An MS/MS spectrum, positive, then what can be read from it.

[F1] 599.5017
57.0698 0.162 C4H9+ / 71.0853 0.109 C5H11+ / 89.0593 0.107 / 91.0529 0.183 / 93.0685 0.163 / 105.0701 0.122 C8H9+ / 123.1155 0.145 / 313.2736 0.492 C19H37O3+ / 314.2752 0.180 / 599.4998 1.000 C39H67O4+ (precursor)
Call: Ion formula probably C39H67O4+. Retention time: 18.7 min.

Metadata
Organism: Homo sapiens
Acquired on: 6545 Q-TOF LC/MS
Dose: 10 uL injection
Title: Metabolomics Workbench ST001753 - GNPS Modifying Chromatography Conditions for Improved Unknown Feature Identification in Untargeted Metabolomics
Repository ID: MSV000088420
